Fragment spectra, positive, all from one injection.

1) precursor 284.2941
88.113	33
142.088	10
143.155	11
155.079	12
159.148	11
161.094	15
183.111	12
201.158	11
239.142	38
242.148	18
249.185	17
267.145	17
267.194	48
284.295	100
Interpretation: Best ion formula, uncertain: C18H38NO+. Retention 206 s.

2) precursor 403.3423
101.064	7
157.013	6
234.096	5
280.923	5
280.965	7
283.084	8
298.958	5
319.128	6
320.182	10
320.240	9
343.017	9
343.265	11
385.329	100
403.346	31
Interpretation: Best ion formula, uncertain: C23H47O5+. This scan alone may not settle the call. Retention 207 s.

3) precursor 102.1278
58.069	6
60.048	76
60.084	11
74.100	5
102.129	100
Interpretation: Best ion formula, uncertain: C6H16N+. Retention 208 s.

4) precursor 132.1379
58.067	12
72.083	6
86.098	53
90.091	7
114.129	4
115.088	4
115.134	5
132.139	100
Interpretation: Best ion formula, uncertain: C7H18NO+. The call may need more than this one scan. Retention 208 s.

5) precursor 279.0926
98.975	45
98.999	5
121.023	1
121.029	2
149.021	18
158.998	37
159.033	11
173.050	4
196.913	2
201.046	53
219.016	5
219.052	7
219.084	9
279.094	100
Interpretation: Triphenylphosphine oxide, O=P(c1ccccc1)(c1ccccc1)c1ccccc1 or a close isomer (C18H15OP, [M+H]+). Retention 211 s.

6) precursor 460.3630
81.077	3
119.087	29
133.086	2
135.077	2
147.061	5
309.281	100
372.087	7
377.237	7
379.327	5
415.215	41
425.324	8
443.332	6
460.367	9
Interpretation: Best ion formula, uncertain: C25H50NO6+. The call may need more than this one scan. Retention 211 s.

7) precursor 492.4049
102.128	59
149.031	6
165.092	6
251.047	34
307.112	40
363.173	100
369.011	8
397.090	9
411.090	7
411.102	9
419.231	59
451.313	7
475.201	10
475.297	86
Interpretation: Fragments with one fitting formula: 165.092 C10H13O2+, 102.128 C6H16N+. Retention 213 s.

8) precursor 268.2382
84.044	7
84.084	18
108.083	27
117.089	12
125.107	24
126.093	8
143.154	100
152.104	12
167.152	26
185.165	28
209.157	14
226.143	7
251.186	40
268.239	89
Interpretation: Fragments with one fitting formula: 143.154 C8H19N2+, 84.044 C4H6NO+. Retention 214 s.

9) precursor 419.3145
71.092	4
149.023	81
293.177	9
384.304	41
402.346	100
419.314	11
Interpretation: Best ion formula, uncertain: C26H43O4+. This ion alone may not settle the call. Estimated probability 0.76. Retention 217 s.
Fragment ions: 149.023 = C8H5O3+; 384.304 = C26H40O2+•; 419.314 = precursor

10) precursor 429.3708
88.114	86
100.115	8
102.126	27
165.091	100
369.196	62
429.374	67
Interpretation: Best ion formula, uncertain: C29H49O2+. Retention 217 s.

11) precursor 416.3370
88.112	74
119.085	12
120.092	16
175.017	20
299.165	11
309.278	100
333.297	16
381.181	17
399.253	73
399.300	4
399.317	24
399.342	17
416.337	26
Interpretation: Fragments with one fitting formula: 119.085 C9H11+, 88.112 C5H14N+. Retention 219 s.

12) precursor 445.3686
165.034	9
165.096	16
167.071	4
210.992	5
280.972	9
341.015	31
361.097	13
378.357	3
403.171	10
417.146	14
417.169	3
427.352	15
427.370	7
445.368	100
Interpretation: Best ion formula, uncertain: C29H49O3+. This scan alone may not settle the call. Retention 220 s.

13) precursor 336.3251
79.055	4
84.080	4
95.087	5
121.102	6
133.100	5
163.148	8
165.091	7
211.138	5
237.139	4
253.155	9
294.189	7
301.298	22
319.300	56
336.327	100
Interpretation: Best ion formula, uncertain: C22H42NO+. Estimated probability 0.57. Retention 226 s.
Fragment ions: 84.080 = C5H10N+; 121.102 = C9H13+; 163.148 = C12H19+; 319.300 = C22H39O+ loss of NH3; 336.327 = precursor

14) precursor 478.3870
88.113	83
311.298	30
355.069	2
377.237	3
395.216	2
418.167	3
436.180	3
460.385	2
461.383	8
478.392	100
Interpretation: Best ion formula, uncertain: C29H52NO4+. This scan alone may not settle the call. Retention 229 s.

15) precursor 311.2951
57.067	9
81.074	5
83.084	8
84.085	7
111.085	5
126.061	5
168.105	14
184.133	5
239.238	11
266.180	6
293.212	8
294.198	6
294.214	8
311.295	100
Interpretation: No annotation. Retention 232 s.

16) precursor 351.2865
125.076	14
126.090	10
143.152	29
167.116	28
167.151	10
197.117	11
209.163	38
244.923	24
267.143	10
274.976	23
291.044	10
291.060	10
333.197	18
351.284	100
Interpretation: Unknown. Retention 233 s.

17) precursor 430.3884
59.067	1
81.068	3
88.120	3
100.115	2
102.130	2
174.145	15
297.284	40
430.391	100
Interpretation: Ion formula C25H52NO4+; adduct and structure open. This scan alone may not settle the call. Retention 236 s.

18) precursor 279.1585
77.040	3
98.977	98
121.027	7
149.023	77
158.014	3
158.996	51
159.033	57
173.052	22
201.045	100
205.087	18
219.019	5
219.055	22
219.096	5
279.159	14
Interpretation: Reads as calcium adduct ion (CaC10H27N2O4+). Estimated probability 0.73. Retention 239 s.

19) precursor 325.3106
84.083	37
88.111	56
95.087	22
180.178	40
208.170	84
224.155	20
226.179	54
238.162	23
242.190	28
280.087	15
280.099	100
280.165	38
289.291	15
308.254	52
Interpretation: Precursor loses 2 H2O to 289.291. Retention 239 s.

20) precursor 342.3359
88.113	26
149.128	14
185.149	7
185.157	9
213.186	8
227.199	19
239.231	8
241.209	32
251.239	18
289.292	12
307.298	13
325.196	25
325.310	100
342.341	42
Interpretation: Ion formula C21H44NO2+; adduct and structure open. Retention 240 s.

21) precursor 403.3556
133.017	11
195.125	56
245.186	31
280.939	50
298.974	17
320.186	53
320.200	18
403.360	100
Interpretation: Best ion formula, uncertain: C27H47O2+. This scan alone may not settle the call. Retention 240 s.

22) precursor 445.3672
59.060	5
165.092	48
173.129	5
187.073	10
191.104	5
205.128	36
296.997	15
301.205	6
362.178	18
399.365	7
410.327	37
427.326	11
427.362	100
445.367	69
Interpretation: Ion formula C29H49O3+; adduct and structure open. This scan alone may not settle the call. Retention 241 s.

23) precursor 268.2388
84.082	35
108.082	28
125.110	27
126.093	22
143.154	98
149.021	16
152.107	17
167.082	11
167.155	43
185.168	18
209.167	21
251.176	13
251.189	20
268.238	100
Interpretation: Fragments with one fitting formula: 167.155 C10H19N2+, 143.154 C8H19N2+, 108.082 C7H10N+. Retention 242 s.

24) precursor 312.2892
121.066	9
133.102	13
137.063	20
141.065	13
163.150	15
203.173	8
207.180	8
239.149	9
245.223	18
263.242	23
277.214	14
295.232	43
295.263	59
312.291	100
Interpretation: Ion formula C19H38NO2+; adduct and structure open. Retention 244 s.

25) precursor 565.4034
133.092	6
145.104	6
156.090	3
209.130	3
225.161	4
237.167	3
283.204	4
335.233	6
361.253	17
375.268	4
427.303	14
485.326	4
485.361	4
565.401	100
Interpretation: Ion formula C40H53O2+; adduct and structure open. This scan alone may not settle the call. Retention 244 s.

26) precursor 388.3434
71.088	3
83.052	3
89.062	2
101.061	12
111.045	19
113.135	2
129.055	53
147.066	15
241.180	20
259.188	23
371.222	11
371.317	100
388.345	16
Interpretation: Likely Di(2-ethylhexyl) adipate, CCCCC(CC)COC(=O)CCCCC(=O)OCC(CC)CCCC (C22H42O4, [M+NH4]+). Estimated probability 0.85. Retention 250 s.
Fragment ions: 101.061 = C5H9O2+; 111.045 = C6H7O2+; 129.055 = C6H9O3+; 147.066 = C6H11O4+; 371.317 = C22H43O4+ loss of NH3; 388.345 = precursor
Ranked candidates for C22H42O4 [M+NH4]+: Di(2-ethylhexyl) adipate, CCCCC(CC)COC(=O)CCCCC(=O)OCC(CC)CCCC (85%); Dioctyl adipate, CCCCCCCCOC(=O)CCCCC(=O)OCCCCCCCC (7%); not listed (8%)

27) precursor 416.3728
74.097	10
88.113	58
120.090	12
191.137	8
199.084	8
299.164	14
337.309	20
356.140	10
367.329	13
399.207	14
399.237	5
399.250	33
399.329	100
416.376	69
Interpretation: Best ion formula, uncertain: C24H50NO4+. This scan alone may not settle the call. Retention 250 s.

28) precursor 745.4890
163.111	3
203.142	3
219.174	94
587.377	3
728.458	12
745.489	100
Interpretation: [M+NH4]+ of C44H61N3O6; best candidate, uncertain: CC(C)(C)c1cc(Cn2c(=O)n(Cc3cc(C(C)(C)C)c(O)c(C(C)(C)C)c3)c(=O)n(Cc3cc(C(C)(C)C)c(O)c(C(C)(C)C)c3)c2=O)ccc1O. Estimated probability 0.67. Retention 252 s.
Fragment ions: 219.174 = C15H23O+; 745.489 = precursor
Ranked candidates for C44H61N3O6 [M+NH4]+: CC(C)(C)c1cc(Cn2c(=O)n(Cc3cc(C(C)(C)C)c(O)c(C(C)(C)C)c3)c(=O)n(Cc3cc(C(C)(C)C)c(O)c(C(C)(C)C)c3)c2=O)ccc1O (67%); not listed (33%)

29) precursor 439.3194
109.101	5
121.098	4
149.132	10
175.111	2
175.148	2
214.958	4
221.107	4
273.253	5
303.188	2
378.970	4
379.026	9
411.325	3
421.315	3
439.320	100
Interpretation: Best ion formula, uncertain: C29H43O3+. Retention 261 s.

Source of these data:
Source: Homo sapiens
Method: positive ion mode
Material: white adipose tissue
Treatment: vehicle control (untreated)
Data set: Metabolomics Workbench ST000675 - GNPS - Effects of rosiglitazone treatment on lipid composition
MassIVE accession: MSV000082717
